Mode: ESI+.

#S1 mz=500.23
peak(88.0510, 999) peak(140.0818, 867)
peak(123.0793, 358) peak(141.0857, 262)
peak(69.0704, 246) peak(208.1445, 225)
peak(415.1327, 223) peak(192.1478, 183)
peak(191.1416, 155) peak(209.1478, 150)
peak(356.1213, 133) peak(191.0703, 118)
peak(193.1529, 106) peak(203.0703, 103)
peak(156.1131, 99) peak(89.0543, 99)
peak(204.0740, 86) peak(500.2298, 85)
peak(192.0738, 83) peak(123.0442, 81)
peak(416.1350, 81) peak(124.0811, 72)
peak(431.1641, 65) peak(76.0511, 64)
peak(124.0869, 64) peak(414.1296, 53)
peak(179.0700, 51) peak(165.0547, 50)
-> By mass alone: 156.1131 C7H14N3O+, 140.0818 C6H10N3O+, 124.0869 C6H10N3+, 123.0442 C7H7O2+, 69.0704 C5H9+. Eluted at 137 s.

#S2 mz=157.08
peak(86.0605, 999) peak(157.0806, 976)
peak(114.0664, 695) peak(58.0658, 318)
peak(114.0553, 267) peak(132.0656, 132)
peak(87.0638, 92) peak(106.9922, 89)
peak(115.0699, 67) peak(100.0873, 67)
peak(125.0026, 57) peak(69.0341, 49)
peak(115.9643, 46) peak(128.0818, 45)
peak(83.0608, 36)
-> Ion formula probably C6H10N3O2+. The selected precursor is its M+1 isotope peak. Eluted at 137 s.

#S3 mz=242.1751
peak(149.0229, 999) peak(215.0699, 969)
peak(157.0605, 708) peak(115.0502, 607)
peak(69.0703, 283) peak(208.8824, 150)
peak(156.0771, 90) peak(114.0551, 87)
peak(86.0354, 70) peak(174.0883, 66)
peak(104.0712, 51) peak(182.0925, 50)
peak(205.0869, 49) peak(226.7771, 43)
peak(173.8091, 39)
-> By mass alone: 114.0551 C5H8NO2+, 104.0712 C4H10NO2+, 69.0703 C5H9+. Eluted at 136 s.

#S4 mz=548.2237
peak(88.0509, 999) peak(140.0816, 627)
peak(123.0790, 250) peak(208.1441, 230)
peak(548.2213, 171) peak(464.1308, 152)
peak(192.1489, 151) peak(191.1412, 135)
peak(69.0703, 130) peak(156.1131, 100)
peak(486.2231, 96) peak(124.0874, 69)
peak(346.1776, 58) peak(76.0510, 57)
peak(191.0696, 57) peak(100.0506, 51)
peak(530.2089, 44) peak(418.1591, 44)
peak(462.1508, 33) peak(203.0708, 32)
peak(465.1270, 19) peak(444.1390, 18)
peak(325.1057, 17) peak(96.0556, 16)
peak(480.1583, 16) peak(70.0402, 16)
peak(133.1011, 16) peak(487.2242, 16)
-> By mass alone: 156.1131 C7H14N3O+, 140.0816 C6H10N3O+, 124.0874 C6H10N3+, 100.0506 C3H6N3O+, 69.0703 C5H9+. Eluted at 133 s.

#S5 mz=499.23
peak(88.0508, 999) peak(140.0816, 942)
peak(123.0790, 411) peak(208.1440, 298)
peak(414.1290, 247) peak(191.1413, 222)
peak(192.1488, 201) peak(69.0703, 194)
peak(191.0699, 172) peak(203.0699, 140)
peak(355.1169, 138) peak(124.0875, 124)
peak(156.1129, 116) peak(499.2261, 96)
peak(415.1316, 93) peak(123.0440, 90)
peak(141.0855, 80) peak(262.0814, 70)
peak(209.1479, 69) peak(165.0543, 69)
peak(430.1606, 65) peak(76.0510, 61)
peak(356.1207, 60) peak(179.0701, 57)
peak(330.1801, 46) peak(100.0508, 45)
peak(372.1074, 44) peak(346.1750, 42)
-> By mass alone: 156.1129 C7H14N3O+, 140.0816 C6H10N3O+, 124.0875 C6H10N3+, 123.0440 C7H7O2+, 69.0703 C5H9+. Eluted at 136 s.

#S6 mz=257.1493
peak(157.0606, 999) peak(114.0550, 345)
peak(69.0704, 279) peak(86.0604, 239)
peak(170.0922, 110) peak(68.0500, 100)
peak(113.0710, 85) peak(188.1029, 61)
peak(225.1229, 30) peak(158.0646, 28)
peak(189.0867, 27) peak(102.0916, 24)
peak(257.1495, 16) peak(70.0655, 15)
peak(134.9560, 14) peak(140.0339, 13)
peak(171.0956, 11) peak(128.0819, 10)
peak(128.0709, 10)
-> By mass alone: 157.0606 C6H9N2O3+, 114.0550 C5H8NO2+, 86.0604 C4H8NO+, 69.0704 C5H9+, 68.0500 C4H6N+. Eluted at 124 s.

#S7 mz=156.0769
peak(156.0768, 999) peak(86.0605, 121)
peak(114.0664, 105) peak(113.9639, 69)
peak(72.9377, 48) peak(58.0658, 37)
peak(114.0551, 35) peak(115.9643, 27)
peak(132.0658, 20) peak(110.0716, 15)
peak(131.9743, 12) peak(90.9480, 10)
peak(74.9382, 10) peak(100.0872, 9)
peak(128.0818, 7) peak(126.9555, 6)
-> By mass alone: 114.0664 C4H8N3O+, 114.0551 C5H8NO2+, 110.0716 C5H8N3+, 100.0872 C4H10N3+, 86.0605 C4H8NO+. Eluted at 140 s.

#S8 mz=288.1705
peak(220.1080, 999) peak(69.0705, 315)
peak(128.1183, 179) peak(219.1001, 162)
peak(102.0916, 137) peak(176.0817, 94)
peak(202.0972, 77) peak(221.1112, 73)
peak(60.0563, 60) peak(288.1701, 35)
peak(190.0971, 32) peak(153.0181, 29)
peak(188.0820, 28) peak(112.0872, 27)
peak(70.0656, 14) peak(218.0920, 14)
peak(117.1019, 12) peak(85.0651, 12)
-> By mass alone: 128.1183 C6H14N3+, 102.0916 C5H12NO+, 69.0705 C5H9+. Eluted at 131 s.

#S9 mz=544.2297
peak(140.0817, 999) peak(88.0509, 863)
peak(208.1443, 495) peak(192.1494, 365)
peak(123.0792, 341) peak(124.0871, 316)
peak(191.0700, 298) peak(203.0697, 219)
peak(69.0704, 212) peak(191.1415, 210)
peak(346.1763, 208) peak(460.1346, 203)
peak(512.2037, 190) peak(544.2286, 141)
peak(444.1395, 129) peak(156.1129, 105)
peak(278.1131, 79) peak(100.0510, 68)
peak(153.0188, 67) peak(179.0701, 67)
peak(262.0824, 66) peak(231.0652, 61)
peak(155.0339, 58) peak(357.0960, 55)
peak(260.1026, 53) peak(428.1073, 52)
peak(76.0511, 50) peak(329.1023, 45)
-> By mass alone: 156.1129 C7H14N3O+, 140.0817 C6H10N3O+, 124.0871 C6H10N3+, 100.0510 C3H6N3O+, 69.0704 C5H9+. Eluted at 119 s.

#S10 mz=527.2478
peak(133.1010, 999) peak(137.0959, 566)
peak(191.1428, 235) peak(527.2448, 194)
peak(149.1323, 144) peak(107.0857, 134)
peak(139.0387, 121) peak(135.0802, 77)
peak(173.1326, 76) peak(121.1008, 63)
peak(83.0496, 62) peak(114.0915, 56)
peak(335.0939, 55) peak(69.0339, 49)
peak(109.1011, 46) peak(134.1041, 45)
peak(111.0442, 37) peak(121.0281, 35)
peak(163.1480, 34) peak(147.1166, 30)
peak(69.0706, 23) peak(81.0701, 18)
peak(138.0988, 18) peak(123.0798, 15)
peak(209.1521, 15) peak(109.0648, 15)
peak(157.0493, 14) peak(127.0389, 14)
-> By mass alone: 149.1323 C11H17+, 139.0387 C7H7O3+, 137.0959 C9H13O+, 135.0802 C9H11O+, 107.0857 C8H11+. Eluted at 133 s.

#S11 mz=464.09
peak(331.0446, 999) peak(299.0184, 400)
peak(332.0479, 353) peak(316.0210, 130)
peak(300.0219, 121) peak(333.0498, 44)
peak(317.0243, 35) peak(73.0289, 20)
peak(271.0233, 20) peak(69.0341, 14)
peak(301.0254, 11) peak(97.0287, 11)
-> C21H19O12+; most likely C21H18O12 as [M+H]+. No structure assigned. The selected precursor is its M+1 isotope peak. Eluted at 138 s.

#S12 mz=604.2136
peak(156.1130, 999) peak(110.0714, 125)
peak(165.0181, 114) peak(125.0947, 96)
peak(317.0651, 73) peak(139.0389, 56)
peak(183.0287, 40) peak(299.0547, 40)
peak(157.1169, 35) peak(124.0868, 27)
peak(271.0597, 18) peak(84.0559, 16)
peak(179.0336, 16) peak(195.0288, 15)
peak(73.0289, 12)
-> By mass alone: 165.0181 C8H5O4+, 156.1130 C7H14N3O+, 139.0389 C7H7O3+, 110.0714 C5H8N3+. Eluted at 124 s.

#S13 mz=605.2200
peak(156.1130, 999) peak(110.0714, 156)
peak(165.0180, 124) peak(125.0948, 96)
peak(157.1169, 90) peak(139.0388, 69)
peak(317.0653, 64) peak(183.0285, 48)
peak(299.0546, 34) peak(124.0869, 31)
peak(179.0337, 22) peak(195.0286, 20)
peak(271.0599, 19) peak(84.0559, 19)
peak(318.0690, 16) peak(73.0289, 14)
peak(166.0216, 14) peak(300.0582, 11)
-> By mass alone: 165.0180 C8H5O4+, 156.1130 C7H14N3O+, 139.0388 C7H7O3+, 110.0714 C5H8N3+. Eluted at 125 s.

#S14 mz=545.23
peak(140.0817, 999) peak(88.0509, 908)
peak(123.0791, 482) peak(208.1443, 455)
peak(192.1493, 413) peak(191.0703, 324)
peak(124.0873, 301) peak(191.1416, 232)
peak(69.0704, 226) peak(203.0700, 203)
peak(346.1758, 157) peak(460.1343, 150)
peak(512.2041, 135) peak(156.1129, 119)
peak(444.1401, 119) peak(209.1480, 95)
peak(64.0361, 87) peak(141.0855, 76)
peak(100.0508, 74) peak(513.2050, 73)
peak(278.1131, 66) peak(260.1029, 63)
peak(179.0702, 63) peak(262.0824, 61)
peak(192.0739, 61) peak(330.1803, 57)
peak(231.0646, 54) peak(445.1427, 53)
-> By mass alone: 156.1129 C7H14N3O+, 140.0817 C6H10N3O+, 124.0873 C6H10N3+, 100.0508 C3H6N3O+, 69.0704 C5H9+. Eluted at 119 s.

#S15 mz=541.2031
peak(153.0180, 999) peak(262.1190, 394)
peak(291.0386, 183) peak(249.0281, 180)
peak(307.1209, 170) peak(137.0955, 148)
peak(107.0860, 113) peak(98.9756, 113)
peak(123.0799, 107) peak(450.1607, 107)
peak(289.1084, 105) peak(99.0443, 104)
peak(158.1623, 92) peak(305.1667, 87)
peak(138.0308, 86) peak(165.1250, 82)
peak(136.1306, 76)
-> By mass alone: 107.0860 C8H11+, 99.0443 C5H7O2+. Eluted at 126 s.

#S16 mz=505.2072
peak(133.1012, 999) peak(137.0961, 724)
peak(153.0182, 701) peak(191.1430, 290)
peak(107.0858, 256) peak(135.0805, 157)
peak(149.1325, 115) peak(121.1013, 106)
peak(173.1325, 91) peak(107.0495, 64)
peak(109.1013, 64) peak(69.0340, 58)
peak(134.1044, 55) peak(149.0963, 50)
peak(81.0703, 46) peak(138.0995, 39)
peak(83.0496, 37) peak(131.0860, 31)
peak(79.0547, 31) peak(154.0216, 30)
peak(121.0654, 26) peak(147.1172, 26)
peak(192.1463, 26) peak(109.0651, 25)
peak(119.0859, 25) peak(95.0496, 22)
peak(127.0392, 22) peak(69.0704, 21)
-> By mass alone: 173.1325 C13H17+, 149.1325 C11H17+, 137.0961 C9H13O+, 135.0805 C9H11O+, 107.0858 C8H11+. Eluted at 141 s.

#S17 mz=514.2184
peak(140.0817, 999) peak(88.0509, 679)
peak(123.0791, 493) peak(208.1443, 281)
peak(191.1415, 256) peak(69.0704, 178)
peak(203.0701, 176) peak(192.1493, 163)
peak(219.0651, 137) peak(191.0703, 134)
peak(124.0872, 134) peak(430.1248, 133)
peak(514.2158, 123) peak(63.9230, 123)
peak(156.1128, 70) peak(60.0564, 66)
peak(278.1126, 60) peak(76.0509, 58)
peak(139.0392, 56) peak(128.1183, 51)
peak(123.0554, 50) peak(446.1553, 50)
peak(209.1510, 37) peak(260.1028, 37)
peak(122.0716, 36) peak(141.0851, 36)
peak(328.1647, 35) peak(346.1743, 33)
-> By mass alone: 140.0817 C6H10N3O+, 139.0392 C7H7O3+, 128.1183 C6H14N3+, 124.0872 C6H10N3+, 69.0704 C5H9+. Eluted at 132 s.

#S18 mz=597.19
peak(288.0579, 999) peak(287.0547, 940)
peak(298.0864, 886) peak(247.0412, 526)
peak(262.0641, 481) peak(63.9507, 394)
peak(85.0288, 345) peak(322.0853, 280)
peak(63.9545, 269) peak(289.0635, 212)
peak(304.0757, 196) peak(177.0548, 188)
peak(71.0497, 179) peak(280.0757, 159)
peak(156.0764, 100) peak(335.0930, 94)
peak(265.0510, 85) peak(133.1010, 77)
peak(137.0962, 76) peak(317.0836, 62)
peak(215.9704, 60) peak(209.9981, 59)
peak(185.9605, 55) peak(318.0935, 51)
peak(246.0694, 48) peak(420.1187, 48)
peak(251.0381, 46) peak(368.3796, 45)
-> By mass alone: 137.0962 C9H13O+, 85.0288 C4H5O2+, 71.0497 C4H7O+. Eluted at 126 s.

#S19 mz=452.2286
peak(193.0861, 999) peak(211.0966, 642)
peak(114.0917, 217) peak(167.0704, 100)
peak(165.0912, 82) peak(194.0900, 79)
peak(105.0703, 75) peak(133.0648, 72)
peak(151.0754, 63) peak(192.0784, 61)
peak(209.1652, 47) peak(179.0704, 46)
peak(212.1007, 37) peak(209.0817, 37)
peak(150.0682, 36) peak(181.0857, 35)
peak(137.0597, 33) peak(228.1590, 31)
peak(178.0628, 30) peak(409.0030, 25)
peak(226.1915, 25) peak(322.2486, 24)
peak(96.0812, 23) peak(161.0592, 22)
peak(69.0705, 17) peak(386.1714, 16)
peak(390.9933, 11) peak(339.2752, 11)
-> By mass alone: 167.0704 C9H11O3+, 165.0912 C10H13O2+, 114.0917 C6H12NO+, 105.0703 C8H9+. Eluted at 140 s.

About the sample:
Organism or sample type: Euphorbiaceae
Instrument: Q-Exactive Plus
Preparation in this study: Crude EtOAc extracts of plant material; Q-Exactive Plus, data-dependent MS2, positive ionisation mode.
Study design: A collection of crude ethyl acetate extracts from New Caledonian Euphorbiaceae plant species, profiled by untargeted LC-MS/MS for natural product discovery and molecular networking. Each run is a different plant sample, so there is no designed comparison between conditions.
Material: plant crude extract
Setting: New Caledonia
Method: Q-Exactive Plus, ddMS2, positive mode
Extract: ethyl acetate
Study: New Caledonian Euphorbiaceae part1
Keywords: euphorbiaceae, new-caledonia
